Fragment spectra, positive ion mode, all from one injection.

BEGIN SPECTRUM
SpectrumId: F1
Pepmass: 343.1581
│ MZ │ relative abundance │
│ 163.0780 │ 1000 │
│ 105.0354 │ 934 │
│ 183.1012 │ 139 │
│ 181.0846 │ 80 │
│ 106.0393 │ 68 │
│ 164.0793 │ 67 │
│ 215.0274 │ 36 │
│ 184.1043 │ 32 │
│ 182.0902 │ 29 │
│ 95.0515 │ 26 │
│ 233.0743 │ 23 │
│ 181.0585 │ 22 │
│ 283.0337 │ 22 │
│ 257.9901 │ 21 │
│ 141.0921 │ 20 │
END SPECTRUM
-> The ion is C20H23O5+. A better scan would help confirm this. Observed at 1.2 min.
Fragment ions: 105.0354: C7H5O+; 181.0846: C10H13O3+; 183.1012: C10H15O3+

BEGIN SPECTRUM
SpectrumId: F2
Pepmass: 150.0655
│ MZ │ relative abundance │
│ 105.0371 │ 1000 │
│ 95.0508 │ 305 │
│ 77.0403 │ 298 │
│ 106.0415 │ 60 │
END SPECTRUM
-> Best ion formula, uncertain: C7H8N3O+. A better scan would help confirm this. Some main peaks are unassigned, so the spectrum may be mixed. Observed at 1.3 min.

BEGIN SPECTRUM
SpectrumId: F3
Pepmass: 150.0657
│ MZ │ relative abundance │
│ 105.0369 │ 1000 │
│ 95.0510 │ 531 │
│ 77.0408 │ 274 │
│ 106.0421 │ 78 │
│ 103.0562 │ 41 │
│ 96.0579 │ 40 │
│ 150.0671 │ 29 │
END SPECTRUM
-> C7H8N3O+; most likely C7H7N3O as [M+H]+. No structure assigned. Some main peaks are unassigned, so the spectrum may be mixed. Observed at 1.3 min.

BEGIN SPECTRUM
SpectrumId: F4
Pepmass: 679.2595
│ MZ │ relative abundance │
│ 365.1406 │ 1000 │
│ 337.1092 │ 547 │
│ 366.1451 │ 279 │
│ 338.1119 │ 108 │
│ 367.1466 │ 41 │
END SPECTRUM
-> Formula candidates: C33H43O15+ 0.45. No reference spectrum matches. Observed at 1.4 min.

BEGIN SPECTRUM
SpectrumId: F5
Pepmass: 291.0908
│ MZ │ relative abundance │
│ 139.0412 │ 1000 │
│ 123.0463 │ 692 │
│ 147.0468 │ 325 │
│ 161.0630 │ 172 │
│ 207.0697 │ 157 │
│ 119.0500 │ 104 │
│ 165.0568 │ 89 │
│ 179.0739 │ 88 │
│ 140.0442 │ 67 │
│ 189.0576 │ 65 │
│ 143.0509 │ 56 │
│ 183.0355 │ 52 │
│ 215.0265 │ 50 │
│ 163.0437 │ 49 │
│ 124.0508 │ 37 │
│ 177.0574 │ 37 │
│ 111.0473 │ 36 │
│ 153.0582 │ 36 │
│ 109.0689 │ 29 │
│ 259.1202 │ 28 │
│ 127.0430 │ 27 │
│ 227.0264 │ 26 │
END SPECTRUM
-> Formula candidates: C13H15N4O2S+ 0.32. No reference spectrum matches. Observed at 1.4 min.

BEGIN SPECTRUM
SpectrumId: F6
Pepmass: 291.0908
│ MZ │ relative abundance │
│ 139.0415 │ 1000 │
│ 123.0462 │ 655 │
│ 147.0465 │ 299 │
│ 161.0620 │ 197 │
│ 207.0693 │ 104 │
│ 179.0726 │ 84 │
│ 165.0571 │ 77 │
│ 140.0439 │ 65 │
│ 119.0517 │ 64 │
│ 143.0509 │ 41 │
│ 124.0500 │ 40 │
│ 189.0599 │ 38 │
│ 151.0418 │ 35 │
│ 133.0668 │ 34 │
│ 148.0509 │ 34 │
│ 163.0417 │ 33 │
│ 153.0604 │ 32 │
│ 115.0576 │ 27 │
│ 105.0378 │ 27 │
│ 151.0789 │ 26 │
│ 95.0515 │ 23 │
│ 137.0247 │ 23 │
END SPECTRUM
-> Formula candidates: C13H15N4O2S+ 0.32. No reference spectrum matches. Observed at 1.5 min.

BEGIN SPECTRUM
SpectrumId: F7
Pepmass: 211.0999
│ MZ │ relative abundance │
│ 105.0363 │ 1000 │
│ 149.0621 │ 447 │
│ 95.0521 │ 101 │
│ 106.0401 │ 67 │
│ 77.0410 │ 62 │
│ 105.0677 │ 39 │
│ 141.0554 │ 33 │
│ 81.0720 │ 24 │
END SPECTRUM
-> Formula candidates: C8H19O4S+ 0.22. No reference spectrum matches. Observed at 1.5 min.

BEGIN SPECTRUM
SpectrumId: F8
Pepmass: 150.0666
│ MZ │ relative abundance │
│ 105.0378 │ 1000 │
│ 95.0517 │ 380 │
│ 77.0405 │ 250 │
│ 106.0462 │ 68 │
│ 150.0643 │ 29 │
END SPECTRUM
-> C7H8N3O+; most likely C7H7N3O as [M+H]+. No structure assigned. Some main peaks are unassigned, so the spectrum may be mixed. Observed at 1.9 min.

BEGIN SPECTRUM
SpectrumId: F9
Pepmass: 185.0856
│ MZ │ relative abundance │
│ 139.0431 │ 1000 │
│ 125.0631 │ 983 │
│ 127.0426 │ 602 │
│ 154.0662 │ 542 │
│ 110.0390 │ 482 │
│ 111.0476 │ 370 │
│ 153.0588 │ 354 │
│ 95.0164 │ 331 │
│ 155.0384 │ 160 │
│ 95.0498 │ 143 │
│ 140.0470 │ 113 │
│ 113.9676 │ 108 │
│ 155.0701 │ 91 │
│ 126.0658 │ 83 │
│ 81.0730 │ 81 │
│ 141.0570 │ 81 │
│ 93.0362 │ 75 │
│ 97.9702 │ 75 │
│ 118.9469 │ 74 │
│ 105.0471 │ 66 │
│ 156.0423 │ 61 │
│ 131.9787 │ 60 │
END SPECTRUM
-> Neutral losses: CH4O to 153.0588, C2H6O to 139.0431, C2H4O2 to 125.0631. Formula: undetermined. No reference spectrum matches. Observed at 2.2 min.

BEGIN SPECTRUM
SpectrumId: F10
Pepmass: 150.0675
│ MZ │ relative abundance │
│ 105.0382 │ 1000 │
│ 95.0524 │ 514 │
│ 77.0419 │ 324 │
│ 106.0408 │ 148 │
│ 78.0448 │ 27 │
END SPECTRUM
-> C7H8N3O+; most likely C7H7N3O as [M+H]+. No structure assigned. Some main peaks are unassigned, so the spectrum may be mixed. Observed at 2.4 min.

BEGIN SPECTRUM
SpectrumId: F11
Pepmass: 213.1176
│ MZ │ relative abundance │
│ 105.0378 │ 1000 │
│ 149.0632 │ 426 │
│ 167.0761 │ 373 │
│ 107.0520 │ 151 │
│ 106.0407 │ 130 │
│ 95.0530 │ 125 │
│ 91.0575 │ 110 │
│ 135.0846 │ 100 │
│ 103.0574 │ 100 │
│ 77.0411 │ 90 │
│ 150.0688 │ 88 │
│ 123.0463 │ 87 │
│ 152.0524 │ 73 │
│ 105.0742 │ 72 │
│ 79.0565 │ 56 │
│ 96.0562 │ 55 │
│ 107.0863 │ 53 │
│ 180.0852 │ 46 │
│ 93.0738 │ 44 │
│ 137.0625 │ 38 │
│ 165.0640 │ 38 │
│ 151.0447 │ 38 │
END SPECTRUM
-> Neutral losses: C2H6O to 167.0761. Low-mass fragments fit 107.0863 C8H11+. Formula: undetermined. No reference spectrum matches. Observed at 2.5 min.

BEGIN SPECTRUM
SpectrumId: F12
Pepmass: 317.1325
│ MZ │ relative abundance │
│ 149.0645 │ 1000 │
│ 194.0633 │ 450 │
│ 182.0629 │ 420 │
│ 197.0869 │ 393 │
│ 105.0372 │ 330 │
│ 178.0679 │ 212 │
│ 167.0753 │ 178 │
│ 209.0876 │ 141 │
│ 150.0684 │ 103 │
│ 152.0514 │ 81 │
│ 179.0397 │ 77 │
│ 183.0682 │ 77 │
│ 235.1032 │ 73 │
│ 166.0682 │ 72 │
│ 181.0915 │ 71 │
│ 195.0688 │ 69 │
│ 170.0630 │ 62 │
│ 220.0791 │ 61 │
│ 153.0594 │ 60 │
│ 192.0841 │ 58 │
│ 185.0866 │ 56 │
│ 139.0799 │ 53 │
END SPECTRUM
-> Formula candidates: C17H21N2O2S+ 0.48. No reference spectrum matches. Observed at 2.5 min.

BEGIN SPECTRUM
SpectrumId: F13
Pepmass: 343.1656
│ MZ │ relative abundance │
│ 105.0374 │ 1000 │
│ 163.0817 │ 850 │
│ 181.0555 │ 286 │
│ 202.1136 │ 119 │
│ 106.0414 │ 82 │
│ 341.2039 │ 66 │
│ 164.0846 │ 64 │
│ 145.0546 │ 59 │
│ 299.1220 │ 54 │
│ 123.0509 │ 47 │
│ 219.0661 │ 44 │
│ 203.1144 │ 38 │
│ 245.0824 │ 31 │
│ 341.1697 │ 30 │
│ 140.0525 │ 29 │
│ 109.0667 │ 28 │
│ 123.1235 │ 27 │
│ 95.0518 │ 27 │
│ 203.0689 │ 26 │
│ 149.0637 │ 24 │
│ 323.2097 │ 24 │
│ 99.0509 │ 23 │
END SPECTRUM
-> Best ion formula, uncertain: C19H23N2O4+. A better scan would help confirm this. Some main peaks are unassigned, so the spectrum may be mixed. Observed at 2.9 min.

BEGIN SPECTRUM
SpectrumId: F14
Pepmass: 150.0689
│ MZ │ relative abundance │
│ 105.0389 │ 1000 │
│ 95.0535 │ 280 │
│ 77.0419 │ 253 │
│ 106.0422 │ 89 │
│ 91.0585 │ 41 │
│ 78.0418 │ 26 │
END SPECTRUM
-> Formula candidates: C4H12N3OS+ 0.36. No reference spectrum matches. Observed at 3.2 min.

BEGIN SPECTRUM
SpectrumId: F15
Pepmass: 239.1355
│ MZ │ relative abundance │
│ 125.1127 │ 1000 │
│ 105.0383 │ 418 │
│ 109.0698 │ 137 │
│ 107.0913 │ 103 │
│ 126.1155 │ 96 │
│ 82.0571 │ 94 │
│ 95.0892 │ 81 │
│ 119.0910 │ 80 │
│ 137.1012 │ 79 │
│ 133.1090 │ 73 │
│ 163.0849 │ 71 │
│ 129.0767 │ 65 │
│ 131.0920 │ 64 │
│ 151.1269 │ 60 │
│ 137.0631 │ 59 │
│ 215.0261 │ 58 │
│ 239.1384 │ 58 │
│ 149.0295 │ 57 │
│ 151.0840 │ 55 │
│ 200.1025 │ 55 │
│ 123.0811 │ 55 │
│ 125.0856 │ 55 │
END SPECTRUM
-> Best ion formula, uncertain: C10H20N2NaO3+. Another ion of the same compound would help confirm this. Observed at 3.2 min.

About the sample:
Source: Homo sapiens
Mass spectrometer: maXis
Preparation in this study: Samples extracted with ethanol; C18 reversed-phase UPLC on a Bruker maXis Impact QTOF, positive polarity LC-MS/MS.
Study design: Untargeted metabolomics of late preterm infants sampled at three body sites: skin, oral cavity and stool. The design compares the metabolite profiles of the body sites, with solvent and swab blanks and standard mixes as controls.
Material: oral cavity swab
Clinical group: healthy late preterm infant
Method: C18 RP-UPLC maXis Impact positive mode
